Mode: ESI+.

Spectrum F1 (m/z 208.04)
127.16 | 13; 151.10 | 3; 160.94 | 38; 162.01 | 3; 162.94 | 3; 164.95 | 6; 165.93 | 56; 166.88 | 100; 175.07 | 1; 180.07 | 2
Reads as inorganic or metal-containing ion. It comes off at 15.6 min.

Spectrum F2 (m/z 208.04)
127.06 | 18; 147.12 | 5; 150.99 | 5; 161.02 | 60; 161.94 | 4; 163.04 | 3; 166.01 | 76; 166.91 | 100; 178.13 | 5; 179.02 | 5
Reads as inorganic or metal-containing ion. This scan alone may not settle the call. It comes off at 15.5 min.

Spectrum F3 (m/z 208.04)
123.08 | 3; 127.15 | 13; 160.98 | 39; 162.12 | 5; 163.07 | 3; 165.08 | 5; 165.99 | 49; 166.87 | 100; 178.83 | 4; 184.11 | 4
Reads as inorganic or metal-containing ion. This scan alone may not settle the call. It comes off at 15.6 min.

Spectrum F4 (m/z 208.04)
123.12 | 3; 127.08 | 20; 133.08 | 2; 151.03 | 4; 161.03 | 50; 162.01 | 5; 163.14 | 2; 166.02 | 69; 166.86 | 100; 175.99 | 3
Reads as inorganic or metal-containing ion. This scan alone may not settle the call. It comes off at 15.9 min.

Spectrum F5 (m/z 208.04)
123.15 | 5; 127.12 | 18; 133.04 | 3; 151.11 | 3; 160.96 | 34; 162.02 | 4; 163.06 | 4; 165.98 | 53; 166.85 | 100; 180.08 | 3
Reads as inorganic or metal-containing ion. This scan alone may not settle the call. It comes off at 15.3 min.

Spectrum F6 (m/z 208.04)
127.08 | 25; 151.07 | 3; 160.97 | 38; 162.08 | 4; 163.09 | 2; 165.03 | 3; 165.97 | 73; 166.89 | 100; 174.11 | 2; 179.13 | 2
Reads as inorganic or metal-containing ion. This scan alone may not settle the call. It comes off at 15.9 min.

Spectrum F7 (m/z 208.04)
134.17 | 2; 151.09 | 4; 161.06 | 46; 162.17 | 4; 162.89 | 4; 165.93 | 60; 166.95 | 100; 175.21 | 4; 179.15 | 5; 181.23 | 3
Reads as inorganic or metal-containing ion. This scan alone may not settle the call. It comes off at 15.7 min.

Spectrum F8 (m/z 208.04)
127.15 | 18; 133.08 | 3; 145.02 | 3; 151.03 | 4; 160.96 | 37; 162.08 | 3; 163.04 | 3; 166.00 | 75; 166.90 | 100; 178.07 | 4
Reads as inorganic or metal-containing ion. This scan alone may not settle the call. It comes off at 15.6 min.

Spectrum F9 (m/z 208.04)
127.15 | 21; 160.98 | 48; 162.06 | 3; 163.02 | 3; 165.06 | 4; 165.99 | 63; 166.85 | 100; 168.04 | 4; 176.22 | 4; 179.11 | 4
Reads as inorganic or metal-containing ion. This scan alone may not settle the call. It comes off at 15.9 min.

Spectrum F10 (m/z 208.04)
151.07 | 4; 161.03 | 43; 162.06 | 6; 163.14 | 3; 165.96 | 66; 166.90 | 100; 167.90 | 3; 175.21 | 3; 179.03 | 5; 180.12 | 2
Reads as inorganic or metal-containing ion. This scan alone may not settle the call. It comes off at 15.6 min.

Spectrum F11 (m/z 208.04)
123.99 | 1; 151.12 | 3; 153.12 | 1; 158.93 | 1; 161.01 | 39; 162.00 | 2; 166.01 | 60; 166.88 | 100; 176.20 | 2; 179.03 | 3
Reads as inorganic or metal-containing ion. This scan alone may not settle the call. It comes off at 15.2 min.

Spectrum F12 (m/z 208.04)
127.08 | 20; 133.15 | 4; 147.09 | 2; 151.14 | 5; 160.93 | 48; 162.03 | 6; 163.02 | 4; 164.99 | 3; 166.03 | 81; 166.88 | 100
Reads as inorganic or metal-containing ion. This scan alone may not settle the call. It comes off at 15.4 min.

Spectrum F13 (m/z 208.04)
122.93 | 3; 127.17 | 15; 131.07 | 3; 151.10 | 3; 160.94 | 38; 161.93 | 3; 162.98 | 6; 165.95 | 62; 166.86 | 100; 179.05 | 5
Reads as inorganic or metal-containing ion. This scan alone may not settle the call. It comes off at 15.8 min.

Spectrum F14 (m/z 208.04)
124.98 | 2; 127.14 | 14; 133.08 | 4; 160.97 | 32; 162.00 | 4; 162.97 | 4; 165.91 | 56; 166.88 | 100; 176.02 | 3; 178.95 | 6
Reads as inorganic or metal-containing ion. This scan alone may not settle the call. It comes off at 15.8 min.

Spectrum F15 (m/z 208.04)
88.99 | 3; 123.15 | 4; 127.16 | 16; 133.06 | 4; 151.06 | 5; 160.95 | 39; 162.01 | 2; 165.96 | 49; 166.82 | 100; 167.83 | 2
Reads as inorganic or metal-containing ion. This scan alone may not settle the call. It comes off at 15.2 min.

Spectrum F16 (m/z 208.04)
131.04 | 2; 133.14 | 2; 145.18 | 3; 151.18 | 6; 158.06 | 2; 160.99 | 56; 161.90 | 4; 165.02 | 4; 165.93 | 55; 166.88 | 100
Reads as inorganic or metal-containing ion. It comes off at 15.5 min.

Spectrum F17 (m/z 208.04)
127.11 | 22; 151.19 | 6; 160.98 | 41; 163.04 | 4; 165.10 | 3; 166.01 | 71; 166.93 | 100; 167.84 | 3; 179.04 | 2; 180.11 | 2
Reads as inorganic or metal-containing ion. This scan alone may not settle the call. It comes off at 15.4 min.

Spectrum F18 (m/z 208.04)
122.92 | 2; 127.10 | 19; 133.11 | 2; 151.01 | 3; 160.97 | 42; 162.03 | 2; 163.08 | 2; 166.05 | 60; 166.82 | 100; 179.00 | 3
Reads as inorganic or metal-containing ion. This scan alone may not settle the call. It comes off at 15.6 min.

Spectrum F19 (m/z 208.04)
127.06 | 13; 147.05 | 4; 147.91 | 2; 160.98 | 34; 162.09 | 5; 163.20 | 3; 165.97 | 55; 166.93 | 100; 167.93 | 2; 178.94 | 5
Reads as inorganic or metal-containing ion. This scan alone may not settle the call. It comes off at 15.3 min.

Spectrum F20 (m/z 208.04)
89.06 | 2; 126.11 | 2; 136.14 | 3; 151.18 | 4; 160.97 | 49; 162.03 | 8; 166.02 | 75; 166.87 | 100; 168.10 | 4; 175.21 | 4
Reads as inorganic or metal-containing ion. This scan alone may not settle the call. It comes off at 15.7 min.

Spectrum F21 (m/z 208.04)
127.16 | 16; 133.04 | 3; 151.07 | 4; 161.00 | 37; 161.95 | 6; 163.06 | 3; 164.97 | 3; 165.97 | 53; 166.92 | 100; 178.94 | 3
Reads as inorganic or metal-containing ion. This scan alone may not settle the call. It comes off at 15.5 min.

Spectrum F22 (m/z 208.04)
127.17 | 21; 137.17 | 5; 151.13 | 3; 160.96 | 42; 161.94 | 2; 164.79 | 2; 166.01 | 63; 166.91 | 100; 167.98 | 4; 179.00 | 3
Reads as inorganic or metal-containing ion. This scan alone may not settle the call. It comes off at 15.3 min.

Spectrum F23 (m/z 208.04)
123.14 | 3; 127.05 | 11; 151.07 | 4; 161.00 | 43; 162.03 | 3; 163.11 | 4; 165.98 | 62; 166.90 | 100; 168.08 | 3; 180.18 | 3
Reads as inorganic or metal-containing ion. This scan alone may not settle the call. It comes off at 15.8 min.

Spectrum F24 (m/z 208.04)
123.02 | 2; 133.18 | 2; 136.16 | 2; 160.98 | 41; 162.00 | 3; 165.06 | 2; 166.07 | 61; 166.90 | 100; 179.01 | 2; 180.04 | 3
Reads as inorganic or metal-containing ion. This scan alone may not settle the call. It comes off at 15.7 min.

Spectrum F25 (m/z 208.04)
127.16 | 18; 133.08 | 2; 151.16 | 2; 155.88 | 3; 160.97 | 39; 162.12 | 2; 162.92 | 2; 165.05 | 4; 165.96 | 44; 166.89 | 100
Reads as inorganic or metal-containing ion. This scan alone may not settle the call. It comes off at 15.4 min.

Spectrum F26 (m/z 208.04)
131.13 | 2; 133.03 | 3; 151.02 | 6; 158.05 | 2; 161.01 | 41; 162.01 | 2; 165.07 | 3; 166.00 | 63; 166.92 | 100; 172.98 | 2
Reads as inorganic or metal-containing ion. This scan alone may not settle the call. It comes off at 15.8 min.

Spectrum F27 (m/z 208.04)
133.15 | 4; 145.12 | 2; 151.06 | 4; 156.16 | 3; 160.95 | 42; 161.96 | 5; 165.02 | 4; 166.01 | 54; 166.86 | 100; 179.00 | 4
Reads as inorganic or metal-containing ion. This scan alone may not settle the call. It comes off at 15.6 min.

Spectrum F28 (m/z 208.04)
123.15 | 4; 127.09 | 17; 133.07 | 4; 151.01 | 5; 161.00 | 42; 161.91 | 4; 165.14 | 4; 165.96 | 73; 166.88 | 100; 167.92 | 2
Reads as inorganic or metal-containing ion. This scan alone may not settle the call. It comes off at 15.8 min.

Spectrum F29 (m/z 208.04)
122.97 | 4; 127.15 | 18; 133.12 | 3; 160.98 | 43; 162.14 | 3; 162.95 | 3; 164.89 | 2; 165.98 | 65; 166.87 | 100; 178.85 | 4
Reads as inorganic or metal-containing ion. It comes off at 15.7 min.

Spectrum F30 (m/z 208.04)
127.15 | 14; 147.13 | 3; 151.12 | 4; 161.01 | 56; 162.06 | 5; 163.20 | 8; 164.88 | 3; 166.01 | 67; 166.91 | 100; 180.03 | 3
Reads as inorganic or metal-containing ion. This scan alone may not settle the call. It comes off at 15.7 min.

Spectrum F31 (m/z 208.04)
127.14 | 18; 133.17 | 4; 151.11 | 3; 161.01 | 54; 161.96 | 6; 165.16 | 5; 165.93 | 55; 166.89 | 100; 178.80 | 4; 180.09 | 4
Reads as inorganic or metal-containing ion. This scan alone may not settle the call. It comes off at 15.5 min.

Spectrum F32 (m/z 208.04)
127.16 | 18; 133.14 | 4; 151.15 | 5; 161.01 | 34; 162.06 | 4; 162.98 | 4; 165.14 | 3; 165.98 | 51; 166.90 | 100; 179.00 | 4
Reads as inorganic or metal-containing ion. This scan alone may not settle the call. It comes off at 15.5 min.

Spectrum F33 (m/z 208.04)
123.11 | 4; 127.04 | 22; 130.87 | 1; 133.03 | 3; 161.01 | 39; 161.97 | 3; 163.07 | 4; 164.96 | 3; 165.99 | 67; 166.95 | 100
Reads as inorganic or metal-containing ion. This scan alone may not settle the call. It comes off at 15.3 min.

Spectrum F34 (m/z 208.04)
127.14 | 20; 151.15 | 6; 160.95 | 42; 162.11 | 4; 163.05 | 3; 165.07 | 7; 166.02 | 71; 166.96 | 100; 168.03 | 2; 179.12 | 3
Reads as inorganic or metal-containing ion. This scan alone may not settle the call. It comes off at 15.2 min.

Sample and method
Organism or sample type: Thalassiosira pseudonana
Acquired on: Thermo Scientific LTQ FT Ultra
Study design: The study characterizes dissolved organic matter produced by the diatom Thalassiosira pseudonana using untargeted metabolomics. It profiles both intracellular (endo) and extracellular (exo) metabolites.
Preparation in this study: Extracts reconstituted in 90:10 water:acetonitrile; reverse-phase Synergi Fusion-RP column; LTQ FT Ultra, ESI positive, m/z 100-1000.
Extract: 90:10 water:acetonitrile
Method: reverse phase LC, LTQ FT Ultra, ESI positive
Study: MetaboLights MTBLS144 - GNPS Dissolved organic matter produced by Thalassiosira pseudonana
